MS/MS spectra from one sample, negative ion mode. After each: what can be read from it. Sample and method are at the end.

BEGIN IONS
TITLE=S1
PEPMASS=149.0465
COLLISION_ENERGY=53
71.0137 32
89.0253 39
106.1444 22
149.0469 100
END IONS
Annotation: Tentative composition C6H5N4O-. It comes off at 482 s.

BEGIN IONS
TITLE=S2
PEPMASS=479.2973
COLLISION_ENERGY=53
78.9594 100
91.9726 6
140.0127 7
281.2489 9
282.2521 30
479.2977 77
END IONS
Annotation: Tentatively the lipid LPE 18:1 (C23H46NO7P, [M-H]-). The selected precursor is its M+1 isotope peak. It comes off at 482 s.

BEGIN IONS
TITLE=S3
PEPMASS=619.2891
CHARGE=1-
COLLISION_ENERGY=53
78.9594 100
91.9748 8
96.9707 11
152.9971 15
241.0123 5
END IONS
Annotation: Tentatively the lipid LPI 20:4 (C29H49O12P, [M-H]-). It comes off at 479 s.
Peak formulas, by exact mass: 241.0123 = C6H10O8P-; 152.9971 = C3H6O5P-; 96.9707 = H2O4P-; 78.9594 = O3P-

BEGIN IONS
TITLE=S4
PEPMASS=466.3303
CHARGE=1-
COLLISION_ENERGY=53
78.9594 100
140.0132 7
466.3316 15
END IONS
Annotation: Tentatively the lipid LPE O-18:0 (C23H50NO6P, [M-H]-). It comes off at 489 s.
Peak formulas, by exact mass: 466.3316 = C23H49NO6P- (precursor); 140.0132 = C2H7NO4P-; 78.9594 = O3P-

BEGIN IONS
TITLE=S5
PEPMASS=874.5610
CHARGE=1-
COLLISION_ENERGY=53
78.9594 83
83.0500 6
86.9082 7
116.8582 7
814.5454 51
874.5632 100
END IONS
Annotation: Losses from the precursor: C2H4O2 to 814.5454. It comes off at 493 s.

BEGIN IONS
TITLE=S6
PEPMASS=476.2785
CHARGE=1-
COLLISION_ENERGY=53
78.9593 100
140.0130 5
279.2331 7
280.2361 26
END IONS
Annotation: Likely the lipid LPE 18:2 (C23H44NO7P, [M-H]-). This scan alone may not settle the call. It comes off at 482 s.
Peak formulas, by exact mass: 279.2331 = C18H31O2-; 140.0130 = C2H7NO4P-; 78.9593 = O3P-

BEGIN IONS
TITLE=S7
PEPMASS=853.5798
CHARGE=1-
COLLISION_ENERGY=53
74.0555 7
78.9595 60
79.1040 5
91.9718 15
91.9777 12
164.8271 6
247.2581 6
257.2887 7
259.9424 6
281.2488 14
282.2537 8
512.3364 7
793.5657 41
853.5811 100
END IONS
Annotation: Likely the lipid PC 38:5 (C46H82NO8P, [M+HCOO]-). The selected precursor is its M+1 isotope peak. It comes off at 496 s.

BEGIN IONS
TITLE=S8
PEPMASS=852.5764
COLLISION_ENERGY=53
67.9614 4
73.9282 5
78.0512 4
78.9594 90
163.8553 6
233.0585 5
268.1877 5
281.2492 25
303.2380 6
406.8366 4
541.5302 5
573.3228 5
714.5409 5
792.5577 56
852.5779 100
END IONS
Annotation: Likely the lipid PC 38:5 (C46H82NO8P, [M+HCOO]-). It comes off at 492 s.
Peak formulas, by exact mass: 852.5779 = C47H83NO10P- (precursor); 792.5577 = C45H79NO8P- loss of C2H4O2; 573.3228 = C29H50O9P-; 281.2492 = C18H33O2-; 233.0585 = C9H14O5P-; 78.9594 = O3P-

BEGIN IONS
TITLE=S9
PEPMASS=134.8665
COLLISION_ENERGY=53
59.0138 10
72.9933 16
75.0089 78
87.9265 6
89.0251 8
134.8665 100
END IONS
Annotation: No annotation. The spectrum may be mixed. It comes off at 490 s.

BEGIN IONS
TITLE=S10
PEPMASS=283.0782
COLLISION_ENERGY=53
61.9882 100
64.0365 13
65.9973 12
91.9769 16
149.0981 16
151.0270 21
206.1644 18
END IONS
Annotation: Tentative formulas, best first: C8H15N2O9-, score 0.17. It comes off at 483 s.

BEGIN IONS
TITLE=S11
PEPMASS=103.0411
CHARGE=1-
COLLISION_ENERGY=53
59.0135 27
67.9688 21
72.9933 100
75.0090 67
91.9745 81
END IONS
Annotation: Unassigned. It comes off at 479 s.

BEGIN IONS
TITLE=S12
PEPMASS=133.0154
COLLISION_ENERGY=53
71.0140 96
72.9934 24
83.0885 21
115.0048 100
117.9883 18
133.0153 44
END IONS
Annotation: Losses from the precursor: H2O to 115.0048. It comes off at 496 s.

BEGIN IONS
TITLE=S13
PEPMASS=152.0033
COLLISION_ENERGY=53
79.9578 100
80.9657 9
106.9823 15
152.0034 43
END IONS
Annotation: Reads as inorganic or metal-containing ion. It comes off at 476 s.

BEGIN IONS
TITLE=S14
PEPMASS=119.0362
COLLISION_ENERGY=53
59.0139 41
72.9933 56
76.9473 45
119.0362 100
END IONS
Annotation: Tentative composition C5H3N4-. Some main peaks are unassigned, so the spectrum may be mixed. It comes off at 496 s.

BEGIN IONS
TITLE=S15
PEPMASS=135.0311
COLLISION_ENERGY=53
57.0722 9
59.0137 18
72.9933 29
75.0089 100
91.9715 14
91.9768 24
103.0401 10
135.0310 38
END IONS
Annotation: Tentative composition C5H3N4O-. This scan alone may not settle the call. It comes off at 489 s.

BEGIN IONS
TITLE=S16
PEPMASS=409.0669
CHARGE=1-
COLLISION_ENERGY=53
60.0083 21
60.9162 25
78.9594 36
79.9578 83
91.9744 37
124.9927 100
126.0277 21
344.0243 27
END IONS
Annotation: Reads as inorganic or metal-containing ion. It comes off at 480 s.

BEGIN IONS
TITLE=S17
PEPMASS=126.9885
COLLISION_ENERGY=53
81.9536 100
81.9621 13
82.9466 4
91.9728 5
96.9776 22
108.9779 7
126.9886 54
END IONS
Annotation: Reads as inorganic or metal-containing ion. It comes off at 476 s.

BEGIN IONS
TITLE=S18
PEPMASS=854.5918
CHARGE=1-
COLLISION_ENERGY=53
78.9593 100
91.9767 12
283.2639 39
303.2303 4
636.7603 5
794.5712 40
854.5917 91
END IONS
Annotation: Tentative composition C47H85NO10P-. It comes off at 492 s.
Peak formulas, by exact mass: 854.5917 = C47H85NO10P- (precursor); 794.5712 = C45H81NO8P- loss of C2H4O2; 78.9593 = O3P-

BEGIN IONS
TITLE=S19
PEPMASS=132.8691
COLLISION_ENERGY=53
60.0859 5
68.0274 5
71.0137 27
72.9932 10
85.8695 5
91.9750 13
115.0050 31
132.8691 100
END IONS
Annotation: Unknown. It comes off at 486 s.

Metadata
Source: Rattus norvegicus
Instrument: Thermo Q Exactive Orbitrap
This injection: material: serum; health: chronic social isolation (depression model); time: 3 weeks treatment; treatment: vehicle (saline); chromatography: HILIC; SeQuant ZIC-HILIC (150 x 2.1mm,5um); group: Chronic social isolation
Data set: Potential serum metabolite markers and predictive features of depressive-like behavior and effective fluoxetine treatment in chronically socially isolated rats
